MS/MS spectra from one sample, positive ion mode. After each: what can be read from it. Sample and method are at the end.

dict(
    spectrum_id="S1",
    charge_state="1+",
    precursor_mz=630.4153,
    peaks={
    57.0706: (0.121, "C4H9+"),
    59.0498: 0.034,
    74.0970: (1.000, "C4H12N+"),
    75.1004: 0.045,
    81.0704: (0.050, "C6H9+"),
    93.0701: 0.031,
    95.0860: (0.054, "C7H11+"),
    105.0338: (0.122, "C7H5O+"),
    107.0858: 0.030,
    109.1014: (0.049, "C8H13+"),
    121.1014: 0.037,
    147.0804: (0.127, "C10H11O+"),
    149.0961: (0.078, "C10H13O+"),
    161.0959: 0.033,
    171.1163: 0.035,
    187.1116: (0.057, "C13H15O+"),
    189.1274: 0.034,
    211.1478: 0.035,
    253.1948: 0.030,
    269.1897: 0.034,
    315.1951: (0.376, "C20H27O3+"),
    316.1983: 0.103,
    355.2266: (0.135, "C23H31O3+"),
    356.2299: 0.041,
    485.3040: 0.067
}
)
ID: Tentative composition C40H56NO5+. This ion alone may not settle the call. (p = 0.59). tR 10.3 min.

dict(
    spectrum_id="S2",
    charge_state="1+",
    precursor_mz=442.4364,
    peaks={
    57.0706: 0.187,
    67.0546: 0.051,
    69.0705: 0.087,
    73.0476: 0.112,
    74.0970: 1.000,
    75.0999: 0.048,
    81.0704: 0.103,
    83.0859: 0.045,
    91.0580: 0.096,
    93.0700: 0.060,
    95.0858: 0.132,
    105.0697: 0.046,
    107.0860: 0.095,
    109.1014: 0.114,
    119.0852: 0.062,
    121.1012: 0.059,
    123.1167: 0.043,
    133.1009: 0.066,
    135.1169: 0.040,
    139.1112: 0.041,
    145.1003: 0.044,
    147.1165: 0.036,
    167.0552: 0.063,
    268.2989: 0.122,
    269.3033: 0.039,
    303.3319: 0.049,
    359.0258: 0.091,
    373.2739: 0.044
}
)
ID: Low-mass fragments fit 109.1014 C8H13+, 107.0860 C8H11+, 95.0858 C7H11+, 93.0700 C7H9+, 81.0704 C6H9+, 74.0970 C4H12N+, 67.0546 C5H7+. Ranked ion formulas (unconfirmed): C26H56N3O2+ (50% of fragment height). tR 10.3 min.

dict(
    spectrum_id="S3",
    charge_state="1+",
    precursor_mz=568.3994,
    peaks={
    57.0706: (0.124, "C4H9+"),
    74.0970: (1.000, "C4H12N+"),
    75.1002: 0.041,
    81.0705: (0.043, "C6H9+"),
    89.0602: 0.209,
    93.0704: 0.030,
    95.0860: (0.048, "C7H11+"),
    107.0858: (0.045, "C8H11+"),
    109.1015: 0.039,
    121.1015: 0.039,
    133.0860: 0.101,
    147.0804: 0.032,
    161.0960: (0.044, "C11H13O+"),
    271.1307: 0.052,
    273.1460: 0.032,
    315.1953: (0.667, "C20H27O3+"),
    316.1986: 0.146,
    568.3959: (0.033, "C35H54NO5+ (precursor)")
}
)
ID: Tentative composition C35H54NO5+. (p = 0.70). tR 10.3 min.

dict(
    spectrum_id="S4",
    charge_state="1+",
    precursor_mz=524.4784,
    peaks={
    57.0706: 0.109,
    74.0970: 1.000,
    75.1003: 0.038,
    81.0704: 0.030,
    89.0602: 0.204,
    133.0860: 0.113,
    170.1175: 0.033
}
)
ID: Low-mass fragments fit 89.0602 C4H9O2+, 74.0970 C4H12N+. tR 10.3 min.

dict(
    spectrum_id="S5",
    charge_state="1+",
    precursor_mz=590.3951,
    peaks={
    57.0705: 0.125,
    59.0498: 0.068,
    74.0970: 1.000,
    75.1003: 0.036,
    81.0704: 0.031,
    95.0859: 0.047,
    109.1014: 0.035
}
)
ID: Low-mass fragments fit 74.0970 C4H12N+. Ranked ion formulas (unconfirmed): C36H52N3O4+ (78% of fragment height). tR 10.4 min.

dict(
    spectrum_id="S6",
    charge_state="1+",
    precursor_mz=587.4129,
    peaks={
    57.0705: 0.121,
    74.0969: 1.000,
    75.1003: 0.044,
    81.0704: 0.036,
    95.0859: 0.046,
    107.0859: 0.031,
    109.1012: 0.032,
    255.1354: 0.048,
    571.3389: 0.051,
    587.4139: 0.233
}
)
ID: Composition C30H60NaO9+; not identified further. This ion alone may not settle the call. Some main peaks are unassigned, so the spectrum may be mixed. tR 10.4 min.

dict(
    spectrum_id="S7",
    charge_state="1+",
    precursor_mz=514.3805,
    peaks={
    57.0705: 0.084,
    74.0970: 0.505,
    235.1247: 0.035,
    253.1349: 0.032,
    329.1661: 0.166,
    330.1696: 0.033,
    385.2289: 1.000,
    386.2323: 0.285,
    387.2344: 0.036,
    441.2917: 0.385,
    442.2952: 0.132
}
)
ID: Low-mass fragments fit 74.0970 C4H12N+. Ranked ion formulas (unconfirmed): C32H53NO2P+ (63% of fragment height). tR 10.4 min.

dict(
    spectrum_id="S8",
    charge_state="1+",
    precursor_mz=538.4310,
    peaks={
    57.0705: (0.139, "C4H9+"),
    74.0970: (1.000, "C4H12N+"),
    75.1003: 0.042,
    81.0704: (0.046, "C6H9+"),
    89.0602: 0.222,
    95.0859: (0.063, "C7H11+"),
    107.0860: 0.033,
    109.1013: 0.034,
    121.1014: 0.037,
    133.0865: 0.116,
    187.1117: 0.033,
    217.1640: 0.040,
    283.2662: 0.126
}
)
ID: Tentative composition C28H60NO8+. This ion alone may not settle the call. (p = 0.80). tR 10.4 min.

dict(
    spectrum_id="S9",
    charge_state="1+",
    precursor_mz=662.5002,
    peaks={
    57.0706: (0.063, "C4H9+"),
    59.0498: (0.167, "C3H7O+"),
    74.0970: (0.593, "C4H12N+"),
    117.0912: 0.034,
    136.0618: (1.000, "C5H6N5+"),
    137.0663: 0.055
}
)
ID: [M+H]+ of C40H63N5O3; a weak lead is adenosylhopane, CC(CCC1OC(n2cnc3c(N)ncnc32)C(O)C1O)C1CCC2(C)C1CCC1(C)C2CCC2C3(C)CCCC(C)(C)C3CCC21C or something close to it. (p = 0.52). tR 10.4 min.
Structure candidates for C40H63N5O3 [M+H]+, most likely first: adenosylhopane, CC(CCC1OC(n2cnc3c(N)ncnc32)C(O)C1O)C1CCC2(C)C1CCC1(C)C2CCC2C3(C)CCCC(C)(C)C3CCC21C 0.20; CC(CCC1OC(n2cnc3c(N)ncnc32)C(O)C1O)C1CC2CCC3(C)C(CCC4C5(C)CCCC(C)(C)C5CCC43C)C2(C)C1 0.03; other 0.77

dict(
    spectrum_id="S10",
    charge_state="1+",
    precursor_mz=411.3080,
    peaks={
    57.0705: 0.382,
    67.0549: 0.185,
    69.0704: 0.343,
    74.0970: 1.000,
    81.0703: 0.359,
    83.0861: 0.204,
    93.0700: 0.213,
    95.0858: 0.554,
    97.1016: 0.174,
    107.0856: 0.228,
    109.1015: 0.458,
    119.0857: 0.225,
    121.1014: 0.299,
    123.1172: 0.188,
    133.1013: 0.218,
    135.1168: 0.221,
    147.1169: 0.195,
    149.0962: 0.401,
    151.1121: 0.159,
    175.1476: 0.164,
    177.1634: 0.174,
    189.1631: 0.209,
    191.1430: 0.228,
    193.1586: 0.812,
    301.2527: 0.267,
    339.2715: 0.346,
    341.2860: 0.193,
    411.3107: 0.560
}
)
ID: Low-mass fragments fit 151.1121 C10H15O+, 149.0962 C10H13O+, 135.1168 C10H15+, 123.1172 C9H15+, 119.0857 C9H11+, 109.1015 C8H13+, 107.0856 C8H11+, 97.1016 C7H13+, 95.0858 C7H11+, 93.0700 C7H9+, 83.0861 C6H11+, 81.0703 C6H9+, 74.0970 C4H12N+, 69.0704 C5H9+. tR 10.4 min.

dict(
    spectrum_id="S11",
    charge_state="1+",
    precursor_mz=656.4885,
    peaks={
    57.0706: (0.111, "C4H9+"),
    59.0498: (0.060, "C3H7O+"),
    74.0970: (1.000, "C4H12N+"),
    75.1003: 0.043,
    89.0602: 0.079,
    133.0860: 0.036,
    343.2242: 0.160,
    344.2277: 0.034
}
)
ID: Tentative composition C40H66NO6+. This ion alone may not settle the call. (p = 0.53). tR 10.4 min.

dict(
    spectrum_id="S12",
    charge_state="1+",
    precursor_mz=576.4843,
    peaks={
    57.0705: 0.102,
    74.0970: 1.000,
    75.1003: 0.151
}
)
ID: Low-mass fragments fit 74.0970 C4H12N+. Ranked ion formulas (unconfirmed): C32H66NO7+ (54% of fragment height). tR 10.5 min.

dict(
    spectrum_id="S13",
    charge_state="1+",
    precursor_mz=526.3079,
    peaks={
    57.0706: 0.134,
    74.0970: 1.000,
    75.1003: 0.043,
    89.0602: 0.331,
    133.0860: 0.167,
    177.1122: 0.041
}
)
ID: Low-mass fragments fit 89.0602 C4H9O2+, 74.0970 C4H12N+. tR 10.5 min.

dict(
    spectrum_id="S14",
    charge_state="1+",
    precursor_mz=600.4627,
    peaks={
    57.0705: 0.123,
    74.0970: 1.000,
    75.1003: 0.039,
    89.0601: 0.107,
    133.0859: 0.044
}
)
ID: Low-mass fragments fit 89.0601 C4H9O2+, 74.0970 C4H12N+. Ranked ion formulas (unconfirmed): C37H62NO5+ (77% of fragment height). tR 10.5 min.

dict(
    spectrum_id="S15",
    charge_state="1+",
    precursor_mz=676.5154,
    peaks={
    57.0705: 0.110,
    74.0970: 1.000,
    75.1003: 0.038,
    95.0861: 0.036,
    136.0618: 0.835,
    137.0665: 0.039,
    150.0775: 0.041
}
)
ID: Low-mass fragments fit 136.0618 C5H6N5+, 74.0970 C4H12N+. tR 10.5 min.

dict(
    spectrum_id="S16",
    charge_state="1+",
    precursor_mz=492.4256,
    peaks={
    57.0706: (0.130, "C4H9+"),
    74.0970: (1.000, "C4H12N+"),
    81.0703: 0.033,
    87.0445: (0.151, "C4H7O2+"),
    89.0601: 0.047,
    217.2442: 0.048
}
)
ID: Tentative composition C27H58NO6+. This ion alone may not settle the call. (p = 0.84). tR 10.5 min.

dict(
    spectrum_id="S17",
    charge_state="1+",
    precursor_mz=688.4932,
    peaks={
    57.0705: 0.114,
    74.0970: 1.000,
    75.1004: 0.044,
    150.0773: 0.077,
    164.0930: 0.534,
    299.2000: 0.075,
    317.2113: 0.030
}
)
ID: Low-mass fragments fit 164.0930 C7H10N5+, 150.0773 C6H8N5+, 74.0970 C4H12N+. tR 10.5 min.

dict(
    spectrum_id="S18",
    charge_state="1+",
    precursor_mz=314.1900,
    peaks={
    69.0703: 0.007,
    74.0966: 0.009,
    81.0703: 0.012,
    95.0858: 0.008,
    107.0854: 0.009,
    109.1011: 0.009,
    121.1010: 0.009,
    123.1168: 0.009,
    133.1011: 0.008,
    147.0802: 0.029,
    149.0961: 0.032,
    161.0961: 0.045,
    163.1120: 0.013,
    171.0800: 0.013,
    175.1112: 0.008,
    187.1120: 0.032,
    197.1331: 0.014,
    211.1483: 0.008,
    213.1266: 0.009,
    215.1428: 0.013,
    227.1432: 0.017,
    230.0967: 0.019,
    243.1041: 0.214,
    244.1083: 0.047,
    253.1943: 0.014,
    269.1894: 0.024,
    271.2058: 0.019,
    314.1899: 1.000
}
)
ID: Low-mass fragments fit 163.1120 C11H15O+, 149.0961 C10H13O+, 81.0703 C6H9+. Ranked ion formulas (unconfirmed): C23H24N+ (37% of fragment height). tR 10.5 min.

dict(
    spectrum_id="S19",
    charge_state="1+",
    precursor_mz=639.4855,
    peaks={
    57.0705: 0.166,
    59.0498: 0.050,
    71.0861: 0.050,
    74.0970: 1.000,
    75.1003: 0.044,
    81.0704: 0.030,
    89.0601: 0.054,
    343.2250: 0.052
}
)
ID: Low-mass fragments fit 89.0601 C4H9O2+, 74.0970 C4H12N+. tR 10.6 min.

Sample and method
Source given for the study: environmental samples
Instrument: Q Exactive HF
Study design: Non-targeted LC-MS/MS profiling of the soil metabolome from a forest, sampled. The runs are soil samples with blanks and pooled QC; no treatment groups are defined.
Preparation in this study: Soil extracts analysed by LC-MS/MS on a Q Exactive HF in positive mode.
Method: positive mode LC-MS/MS, Q Exactive HF
Material: forest soil
Setting: forest
Dataset: Tuebingen Forest Soil Meta-Metabolome
